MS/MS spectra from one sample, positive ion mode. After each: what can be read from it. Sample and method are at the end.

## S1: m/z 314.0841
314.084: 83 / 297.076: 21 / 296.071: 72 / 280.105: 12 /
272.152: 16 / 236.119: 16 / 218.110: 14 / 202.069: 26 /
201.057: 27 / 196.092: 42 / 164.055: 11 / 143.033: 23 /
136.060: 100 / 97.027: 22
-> Best ion formula, uncertain: C11H17NNaO8+. This scan alone may not settle the call. RT = 0.4 min

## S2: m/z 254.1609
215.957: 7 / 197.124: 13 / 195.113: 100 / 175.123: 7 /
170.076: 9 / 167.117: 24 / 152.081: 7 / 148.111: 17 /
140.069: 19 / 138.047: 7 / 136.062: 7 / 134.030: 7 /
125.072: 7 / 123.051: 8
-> Tentatively Verpacamide A, NC(N)=NCCCC1NC(=O)C2CCCN2C1=O or a related isomer (C11H19N5O2, [M+H]+). This scan alone may not settle the call. RT = 0.7 min.
Structure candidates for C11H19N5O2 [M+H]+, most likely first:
  Verpacamide A, NC(N)=NCCCC1NC(=O)C2CCCN2C1=O (56%)
  other (44%)

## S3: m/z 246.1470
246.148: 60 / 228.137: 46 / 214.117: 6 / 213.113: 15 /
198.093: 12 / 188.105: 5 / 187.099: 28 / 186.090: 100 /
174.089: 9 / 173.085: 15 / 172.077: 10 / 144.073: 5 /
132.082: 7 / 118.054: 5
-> Losses from the precursor: H2O to 228.137. Assigned ions: 228.137 C15H18NO+, 186.090 C12H12NO+. Best ion formula, uncertain: C15H20NO2+. Likely class: Quinolines and derivatives. RT = 1.6 min

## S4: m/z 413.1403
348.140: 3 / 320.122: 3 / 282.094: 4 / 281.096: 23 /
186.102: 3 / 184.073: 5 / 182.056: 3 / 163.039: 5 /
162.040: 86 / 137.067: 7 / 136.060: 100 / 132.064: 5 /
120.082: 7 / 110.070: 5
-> Losses from the precursor: C5H8O4 to 281.096. Main product ions: 163.039 C9H7O3+, 110.070 C5H8N3+. [M+H]+ of C15H20N6O8, probably N6-Threonylcarbamoyladenosine, CC(O)C(NC(=O)Nc1ncnc2c1ncn2C1OC(CO)C(O)C1O)C(=O)O. Likely class: Purine nucleosides. RT = 2.3 min.
Structure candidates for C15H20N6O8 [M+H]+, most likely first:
  N6-Threonylcarbamoyladenosine, CC(O)C(NC(=O)Nc1ncnc2c1ncn2C1OC(CO)C(O)C1O)C(=O)O (72%)
  other (28%)

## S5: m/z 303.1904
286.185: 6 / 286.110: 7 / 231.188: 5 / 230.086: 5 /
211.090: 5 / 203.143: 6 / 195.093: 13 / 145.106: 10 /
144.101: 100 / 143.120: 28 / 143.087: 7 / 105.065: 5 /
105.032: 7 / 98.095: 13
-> Best ion formula, uncertain: C14H27N2O5+. RT = 2.8 min

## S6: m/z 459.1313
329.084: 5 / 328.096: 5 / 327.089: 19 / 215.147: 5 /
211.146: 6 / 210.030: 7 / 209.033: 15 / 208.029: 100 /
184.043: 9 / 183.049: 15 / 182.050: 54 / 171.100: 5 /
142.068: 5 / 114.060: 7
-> Losses from the precursor: C5H8O4 to 327.089. Best ion formula, uncertain: C16H23N6O8S+. This scan alone may not settle the call. RT = 2.8 min.
Structure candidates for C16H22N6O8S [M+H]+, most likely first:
  CSc1nc(NC(=O)NC(C(=O)O)C(C)O)c2ncn(C3OC(CO)C(O)C3O)c2n1 (39%)
  other (61%)

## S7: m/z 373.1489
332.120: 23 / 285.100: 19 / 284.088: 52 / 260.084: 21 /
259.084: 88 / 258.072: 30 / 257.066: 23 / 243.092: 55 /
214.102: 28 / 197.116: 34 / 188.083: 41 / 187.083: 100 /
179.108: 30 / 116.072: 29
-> Losses from the precursor: C6H8O6 to 197.116. Best ion formula, uncertain: C17H25O9+. This scan alone may not settle the call. Much of the strong signal is not assigned to this ion. RT = 2.8 min

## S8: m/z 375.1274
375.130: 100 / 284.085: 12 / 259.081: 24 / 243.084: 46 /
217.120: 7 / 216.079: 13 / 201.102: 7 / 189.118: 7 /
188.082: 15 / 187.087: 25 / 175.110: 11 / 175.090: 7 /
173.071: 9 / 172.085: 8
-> Losses from the precursor: C5H8O4 to 243.084. Best ion formula, uncertain: C17H19N4O6+. This scan alone may not settle the call. RT = 2.8 min.
Structure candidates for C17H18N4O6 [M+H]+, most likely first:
  Vitamin B2 aldehyde, Cc1cc2nc3c(=O)[nH]c(=O)nc-3n(CC(O)C(O)C(O)C=O)c2cc1C (17%)
  1-(a-ribofuranosyl)-lumichrome, Cc1cc2nc3c(=O)[nH]c(=O)n(C4OC(CO)C(O)C4O)c3nc2cc1C (11%)
  Cc1cc2nc3c(=O)[nH]c(=O)nc-3n(CC3OC(O)C(O)C3O)c2cc1C (4%)
  other (68%)

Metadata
Source given for the study: animalia
Acquired on: maXis
Preparation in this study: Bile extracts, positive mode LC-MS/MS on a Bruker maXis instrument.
Method: positive mode LC-MS/MS, maXis
Material: bile
Dataset: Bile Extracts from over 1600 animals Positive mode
Tags: Bile Acids, Animals, Bile Salts
